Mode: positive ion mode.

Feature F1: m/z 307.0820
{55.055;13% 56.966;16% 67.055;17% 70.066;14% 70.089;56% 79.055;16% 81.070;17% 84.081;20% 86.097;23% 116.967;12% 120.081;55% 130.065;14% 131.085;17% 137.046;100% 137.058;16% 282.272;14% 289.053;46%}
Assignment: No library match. Formula: undetermined. Low-mass fragments fit 86.097 C5H12N+, 84.081 C5H10N+, 81.070 C6H9+, 79.055 C6H7+, 70.066 C4H8N+, 67.055 C5H7+, 55.055 C4H7+. tR 236 s.

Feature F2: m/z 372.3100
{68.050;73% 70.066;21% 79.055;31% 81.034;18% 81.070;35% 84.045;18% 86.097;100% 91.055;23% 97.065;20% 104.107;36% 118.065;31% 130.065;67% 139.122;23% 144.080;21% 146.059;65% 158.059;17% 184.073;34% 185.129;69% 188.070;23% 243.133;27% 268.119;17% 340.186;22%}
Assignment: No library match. Formula: undetermined. Low-mass fragments fit 130.065 C9H8N+, 104.107 C5H14NO+, 91.055 C7H7+, 86.097 C5H12N+, 84.045 C4H6NO+, 81.070 C6H9+, 79.055 C6H7+, 70.066 C4H8N+, 68.050 C4H6N+. tR 237 s.

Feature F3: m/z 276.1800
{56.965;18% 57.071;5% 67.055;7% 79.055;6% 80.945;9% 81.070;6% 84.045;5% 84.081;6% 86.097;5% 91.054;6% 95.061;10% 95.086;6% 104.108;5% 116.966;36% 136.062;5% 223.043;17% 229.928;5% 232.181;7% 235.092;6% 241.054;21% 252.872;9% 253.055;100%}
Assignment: Best ion formula, uncertain: C13H26NO5+. The call may need more than this one scan. Some main peaks are unassigned, so the spectrum may be mixed. tR 237 s.

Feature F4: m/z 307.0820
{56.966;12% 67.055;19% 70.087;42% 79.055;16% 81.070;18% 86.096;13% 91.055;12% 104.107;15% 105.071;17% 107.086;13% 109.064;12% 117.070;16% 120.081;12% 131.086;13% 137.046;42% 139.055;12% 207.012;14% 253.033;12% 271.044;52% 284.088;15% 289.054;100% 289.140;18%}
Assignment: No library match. Formula: undetermined. Low-mass fragments fit 131.086 C10H11+, 120.081 C8H10N+, 117.070 C9H9+, 107.086 C8H11+, 105.071 C8H9+, 104.107 C5H14NO+, 91.055 C7H7+, 86.096 C5H12N+, 81.070 C6H9+, 79.055 C6H7+, 67.055 C5H7+. tR 238 s.

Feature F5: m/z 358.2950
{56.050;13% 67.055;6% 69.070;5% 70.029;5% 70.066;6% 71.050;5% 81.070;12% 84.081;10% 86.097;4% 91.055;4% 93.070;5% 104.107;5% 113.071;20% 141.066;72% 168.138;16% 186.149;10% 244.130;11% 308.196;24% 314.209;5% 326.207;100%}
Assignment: Best ion formula, uncertain: C20H40NO4+. This scan alone may not settle the call. Some main peaks are unassigned, so the spectrum may be mixed. tR 238 s.

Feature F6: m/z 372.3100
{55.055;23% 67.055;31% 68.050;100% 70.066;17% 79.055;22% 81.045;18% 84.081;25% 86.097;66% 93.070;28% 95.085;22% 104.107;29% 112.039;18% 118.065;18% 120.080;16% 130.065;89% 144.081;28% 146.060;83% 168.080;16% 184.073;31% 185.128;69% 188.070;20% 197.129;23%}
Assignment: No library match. Formula candidates: C21H42NO4+ (85% of fragment height). Under C21H42NO4+: peaks explained: 95.085 C7H11+, 93.070 C7H9+, 79.055 C6H7+, 67.055 C5H7+, 55.055 C4H7+. tR 238 s.

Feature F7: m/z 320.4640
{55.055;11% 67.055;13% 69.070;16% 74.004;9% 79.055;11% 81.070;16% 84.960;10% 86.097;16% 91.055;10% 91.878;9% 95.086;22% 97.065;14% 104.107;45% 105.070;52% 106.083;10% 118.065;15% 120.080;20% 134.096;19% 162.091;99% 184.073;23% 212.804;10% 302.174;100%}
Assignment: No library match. Formula: undetermined. Low-mass fragments fit 105.070 C8H9+, 104.107 C5H14NO+, 95.086 C7H11+, 91.055 C7H7+, 86.097 C5H12N+, 81.070 C6H9+, 79.055 C6H7+, 69.070 C5H9+, 67.055 C5H7+, 55.055 C4H7+. tR 238 s.

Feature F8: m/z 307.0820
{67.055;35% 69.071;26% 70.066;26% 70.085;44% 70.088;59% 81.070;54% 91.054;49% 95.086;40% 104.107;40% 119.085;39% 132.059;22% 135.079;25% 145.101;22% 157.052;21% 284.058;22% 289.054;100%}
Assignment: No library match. Formula: undetermined. Low-mass fragments fit 104.107 C5H14NO+, 95.086 C7H11+, 91.054 C7H7+, 81.070 C6H9+, 70.066 C4H8N+, 69.071 C5H9+, 67.055 C5H7+. tR 239 s.

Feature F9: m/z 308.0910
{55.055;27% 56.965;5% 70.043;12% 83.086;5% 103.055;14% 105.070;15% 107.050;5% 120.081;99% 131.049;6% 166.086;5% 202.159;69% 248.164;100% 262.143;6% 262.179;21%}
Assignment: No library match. Formula: undetermined. Low-mass fragments fit 105.070 C8H9+, 103.055 C8H7+, 83.086 C6H11+, 55.055 C4H7+. tR 239 s.

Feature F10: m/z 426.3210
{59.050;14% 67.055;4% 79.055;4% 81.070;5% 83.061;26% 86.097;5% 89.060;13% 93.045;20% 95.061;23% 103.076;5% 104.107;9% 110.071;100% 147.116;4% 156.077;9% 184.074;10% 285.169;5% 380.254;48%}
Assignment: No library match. Formula: undetermined. Low-mass fragments fit 104.107 C5H14NO+, 95.061 C5H7N2+, 89.060 C4H9O2+, 86.097 C5H12N+, 83.061 C4H7N2+, 59.050 C3H7O+. tR 239 s.

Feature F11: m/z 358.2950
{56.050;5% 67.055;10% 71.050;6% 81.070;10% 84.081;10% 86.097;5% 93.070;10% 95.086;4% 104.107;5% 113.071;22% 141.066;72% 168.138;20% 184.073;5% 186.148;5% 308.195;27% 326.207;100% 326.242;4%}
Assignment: Best ion formula, uncertain: C20H40NO4+. This scan alone may not settle the call. Some main peaks are unassigned, so the spectrum may be mixed. tR 239 s.

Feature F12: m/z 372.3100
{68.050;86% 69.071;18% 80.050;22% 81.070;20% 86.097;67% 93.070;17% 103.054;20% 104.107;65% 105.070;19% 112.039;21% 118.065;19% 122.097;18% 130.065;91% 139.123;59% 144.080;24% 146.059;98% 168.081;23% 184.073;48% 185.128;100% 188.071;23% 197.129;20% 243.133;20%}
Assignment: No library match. Formula: undetermined. Low-mass fragments fit 130.065 C9H8N+, 122.097 C8H12N+, 112.039 C5H6NO2+, 105.070 C8H9+, 104.107 C5H14NO+, 93.070 C7H9+, 86.097 C5H12N+, 81.070 C6H9+, 80.050 C5H6N+, 69.071 C5H9+, 68.050 C4H6N+. tR 239 s.

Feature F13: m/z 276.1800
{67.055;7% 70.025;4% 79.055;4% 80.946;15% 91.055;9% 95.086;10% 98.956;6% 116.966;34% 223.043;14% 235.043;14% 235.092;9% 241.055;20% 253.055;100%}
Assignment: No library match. Formula: undetermined. Low-mass fragments fit 95.086 C7H11+, 91.055 C7H7+, 67.055 C5H7+. tR 239 s.

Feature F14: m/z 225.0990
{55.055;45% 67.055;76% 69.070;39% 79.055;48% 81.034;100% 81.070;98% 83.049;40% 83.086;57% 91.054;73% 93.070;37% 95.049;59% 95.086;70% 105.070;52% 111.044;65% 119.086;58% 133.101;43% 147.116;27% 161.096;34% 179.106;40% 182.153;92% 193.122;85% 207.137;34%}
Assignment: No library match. Formula: undetermined. Low-mass fragments fit 105.070 C8H9+, 95.086 C7H11+, 93.070 C7H9+, 91.054 C7H7+, 83.086 C6H11+, 81.070 C6H9+, 79.055 C6H7+, 69.070 C5H9+, 67.055 C5H7+, 55.055 C4H7+. tR 240 s.

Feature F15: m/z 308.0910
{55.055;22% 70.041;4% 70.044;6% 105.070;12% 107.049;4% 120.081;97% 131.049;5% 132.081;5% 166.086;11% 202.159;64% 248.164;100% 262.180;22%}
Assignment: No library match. Formula: undetermined. Low-mass fragments fit 105.070 C8H9+, 55.055 C4H7+. tR 240 s.

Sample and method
Source: Papio
MS platform: Q Exactive
Study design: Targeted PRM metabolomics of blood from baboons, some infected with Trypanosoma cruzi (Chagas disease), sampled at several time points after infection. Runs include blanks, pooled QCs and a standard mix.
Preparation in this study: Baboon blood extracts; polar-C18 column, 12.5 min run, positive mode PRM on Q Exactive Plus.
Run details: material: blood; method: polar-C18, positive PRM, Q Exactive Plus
Study: Massive UTEP BB Pos PRM 04192019
Accession: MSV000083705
